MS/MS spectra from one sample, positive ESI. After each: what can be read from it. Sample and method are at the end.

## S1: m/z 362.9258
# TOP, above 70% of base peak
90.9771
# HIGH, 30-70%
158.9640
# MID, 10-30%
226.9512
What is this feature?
Probably not a sample metabolite as such: salt cluster ion, C5H5O10Na6+. Estimated probability 0.94. Retention time: 223 s.

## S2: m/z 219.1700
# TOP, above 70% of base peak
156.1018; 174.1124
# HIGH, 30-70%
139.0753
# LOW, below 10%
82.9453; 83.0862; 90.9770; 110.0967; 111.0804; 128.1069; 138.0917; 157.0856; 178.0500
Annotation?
Neutral losses: C2H7N to 174.1124. Main product ions: 174.1124 C8H16NO3+, 156.1018 C8H14NO2+, 138.0917 C8H12NO+, 128.1069 C7H14NO+, 111.0804 C7H11O+, 83.0862 C6H11+. Ion C10H23N2O3+, likely [M+NH4]+ of C10H19NO3; structure open. Estimated probability 0.86. Retention time: 183 s.

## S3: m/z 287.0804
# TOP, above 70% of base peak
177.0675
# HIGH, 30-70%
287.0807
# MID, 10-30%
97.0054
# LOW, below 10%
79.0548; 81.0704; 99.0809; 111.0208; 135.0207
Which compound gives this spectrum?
Fragment formulas: 177.0675 C7H14O3P+, 99.0809 C6H11O+, 97.0054 CH6O3P+, 81.0704 C6H9+. Likely CCC1(COP(C)(=O)OC)COP(C)(=O)OC1 (C9H20O6P2, [M+H]+). Likely class: Organooxygen compounds. Estimated probability 0.78. Retention time: 213 s.
Possible structures for C9H20O6P2 [M+H]+ (probability): CCC1(COP(C)(=O)OC)COP(C)(=O)OC1 78% | not listed 22%

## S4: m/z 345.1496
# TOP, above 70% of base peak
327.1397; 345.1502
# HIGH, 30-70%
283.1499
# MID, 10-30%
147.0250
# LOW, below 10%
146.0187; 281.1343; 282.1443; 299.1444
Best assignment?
Neutral losses: H2O to 327.1397. Formula candidates: C11H25N2O10+, score 0.31. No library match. Retention time: 252 s.

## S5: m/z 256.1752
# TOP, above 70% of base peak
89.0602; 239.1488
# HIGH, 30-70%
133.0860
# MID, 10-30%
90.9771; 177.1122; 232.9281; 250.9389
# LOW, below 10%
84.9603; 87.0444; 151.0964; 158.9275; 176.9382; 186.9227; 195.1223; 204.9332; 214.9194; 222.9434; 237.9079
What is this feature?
Neutral losses: NH3 to 239.1488. Fragments: 239.1488 C10H23O6+, 177.1122 C8H17O4+, 133.0860 C6H13O3+, 89.0602 C4H9O2+. Likely pentaethylene glycol, OCCOCCOCCOCCOCCO (C10H22O6, [M+NH4]+). Likely class: Organooxygen compounds. Estimated probability 0.82. Retention time: 145 s.
Possible structures for C10H22O6 [M+NH4]+ (probability): pentaethylene glycol, OCCOCCOCCOCCOCCO 82% | not listed 18%

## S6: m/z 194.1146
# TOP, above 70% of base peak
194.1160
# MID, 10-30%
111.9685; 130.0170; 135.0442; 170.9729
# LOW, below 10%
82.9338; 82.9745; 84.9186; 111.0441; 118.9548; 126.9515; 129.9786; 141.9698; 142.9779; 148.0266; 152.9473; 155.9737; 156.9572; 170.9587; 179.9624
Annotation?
Tentative composition C9H17NNaO2+. This ion alone may not settle the call. Retention time: 252 s.

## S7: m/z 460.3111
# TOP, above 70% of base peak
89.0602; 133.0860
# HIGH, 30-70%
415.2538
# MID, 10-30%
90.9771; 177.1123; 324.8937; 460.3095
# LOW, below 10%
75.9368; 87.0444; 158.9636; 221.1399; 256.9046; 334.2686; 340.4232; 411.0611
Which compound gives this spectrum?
Neutral losses: C2H7N to 415.2538. [M+NH4]+ of C20H42O10; best candidate, uncertain: PEG-10EO, CCOCCOCCOCCOCCOCCOCCOCCOCCOCCO. Estimated probability 0.52. Retention time: 227 s.
Possible structures for C20H42O10 [M+NH4]+ (probability): PEG-10EO, CCOCCOCCOCCOCCOCCOCCOCCOCCOCCO 52% | not listed 48%

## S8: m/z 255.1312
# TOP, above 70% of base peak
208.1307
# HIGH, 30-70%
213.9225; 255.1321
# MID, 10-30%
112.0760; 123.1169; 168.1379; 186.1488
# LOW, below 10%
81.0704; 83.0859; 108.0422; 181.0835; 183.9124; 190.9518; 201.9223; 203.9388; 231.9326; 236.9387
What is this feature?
No formula scored well. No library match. Retention time: 233 s.

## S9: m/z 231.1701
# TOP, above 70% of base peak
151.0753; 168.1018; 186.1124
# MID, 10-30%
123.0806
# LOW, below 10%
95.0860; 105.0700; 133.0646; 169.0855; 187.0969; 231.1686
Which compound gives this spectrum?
Neutral losses: C2H7N to 186.1124. Tentative composition C11H23N2O3+. Estimated probability 0.85. Retention time: 159 s.

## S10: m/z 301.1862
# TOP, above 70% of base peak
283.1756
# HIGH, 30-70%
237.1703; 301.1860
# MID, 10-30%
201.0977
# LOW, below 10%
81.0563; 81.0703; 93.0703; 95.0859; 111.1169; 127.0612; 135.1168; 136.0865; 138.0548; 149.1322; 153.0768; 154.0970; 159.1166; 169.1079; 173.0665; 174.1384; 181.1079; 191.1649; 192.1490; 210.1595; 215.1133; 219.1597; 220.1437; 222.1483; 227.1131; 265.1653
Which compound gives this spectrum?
Neutral losses: H2O to 283.1756, CH2O2 + H2O to 237.1703. No formula scored well. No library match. Retention time: 252 s.

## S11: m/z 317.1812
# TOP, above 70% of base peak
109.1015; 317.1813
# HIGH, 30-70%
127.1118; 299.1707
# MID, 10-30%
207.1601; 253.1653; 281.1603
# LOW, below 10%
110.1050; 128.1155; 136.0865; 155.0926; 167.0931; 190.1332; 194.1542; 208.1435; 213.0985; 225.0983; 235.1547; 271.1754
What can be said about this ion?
Neutral losses: H2O to 299.1707, 2 H2O to 281.1603, CH2O2 + H2O to 253.1653. No formula scored well. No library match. Retention time: 168 s.

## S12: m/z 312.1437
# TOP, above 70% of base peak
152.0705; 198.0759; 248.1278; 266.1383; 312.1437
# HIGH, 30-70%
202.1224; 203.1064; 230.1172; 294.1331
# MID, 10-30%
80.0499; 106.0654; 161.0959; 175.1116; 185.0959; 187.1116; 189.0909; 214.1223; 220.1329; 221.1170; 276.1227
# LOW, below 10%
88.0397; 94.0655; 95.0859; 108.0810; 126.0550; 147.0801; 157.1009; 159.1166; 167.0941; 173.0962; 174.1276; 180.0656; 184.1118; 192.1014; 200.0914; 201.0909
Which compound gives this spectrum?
Neutral losses: H2O to 294.1331, 2 H2O to 276.1227, CH2O2 to 266.1383, CH2O2 + H2O to 248.1278. [M+H]+ of C15H21NO6; a weak lead is Domoic acid, CC(=CC=CC(C)C(=O)O)C1CNC(C(=O)O)C1CC(=O)O or something close to it. Estimated probability 0.57. Retention time: 192 s.
Possible structures for C15H21NO6 [M+H]+ (probability): Domoic acid, CC(=CC=CC(C)C(=O)O)C1CNC(C(=O)O)C1CC(=O)O 46% | not listed 54%

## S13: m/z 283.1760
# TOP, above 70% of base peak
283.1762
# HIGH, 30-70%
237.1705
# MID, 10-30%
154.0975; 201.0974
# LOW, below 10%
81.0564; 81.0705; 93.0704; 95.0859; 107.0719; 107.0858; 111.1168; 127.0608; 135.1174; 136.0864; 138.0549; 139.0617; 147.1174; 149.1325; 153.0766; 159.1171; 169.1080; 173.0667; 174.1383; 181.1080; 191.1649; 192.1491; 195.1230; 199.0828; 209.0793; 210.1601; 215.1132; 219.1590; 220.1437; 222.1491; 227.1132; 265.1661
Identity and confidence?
Neutral losses: CH2O2 to 237.1705, C5H8 to 215.1132. No formula scored well. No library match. Retention time: 250 s.

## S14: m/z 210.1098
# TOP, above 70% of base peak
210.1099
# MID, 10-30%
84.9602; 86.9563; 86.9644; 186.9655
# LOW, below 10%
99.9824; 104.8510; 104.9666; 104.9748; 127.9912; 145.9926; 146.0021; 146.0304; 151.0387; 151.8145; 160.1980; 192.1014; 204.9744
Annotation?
The ion is C9H17NNaO3+. This ion alone may not settle the call. Retention time: 245 s.

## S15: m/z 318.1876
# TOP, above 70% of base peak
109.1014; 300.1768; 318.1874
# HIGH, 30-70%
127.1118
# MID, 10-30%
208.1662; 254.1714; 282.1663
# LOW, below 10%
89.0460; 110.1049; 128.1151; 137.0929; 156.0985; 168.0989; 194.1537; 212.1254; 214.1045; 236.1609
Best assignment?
Neutral losses: H2O to 300.1768, 2 H2O to 282.1663, CH2O2 + H2O to 254.1714. No formula scored well. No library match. Retention time: 153 s.

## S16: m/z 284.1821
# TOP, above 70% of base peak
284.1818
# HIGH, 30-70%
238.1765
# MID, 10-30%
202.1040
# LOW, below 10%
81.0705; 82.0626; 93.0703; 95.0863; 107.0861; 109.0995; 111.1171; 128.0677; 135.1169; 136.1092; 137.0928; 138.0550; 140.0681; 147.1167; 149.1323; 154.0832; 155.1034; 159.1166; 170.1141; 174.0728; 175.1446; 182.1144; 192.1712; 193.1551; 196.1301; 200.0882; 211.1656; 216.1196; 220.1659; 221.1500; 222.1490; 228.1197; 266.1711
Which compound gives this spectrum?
Neutral losses: CH2O2 to 238.1765, C5H8 to 216.1196. No formula scored well. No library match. Retention time: 253 s.

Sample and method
Acquired on: Q Exactive
Run type: standard
Method: Q Exactive, positive mode, top5 DDA
Title: Pseudonitzschia Cell Extracts 191228
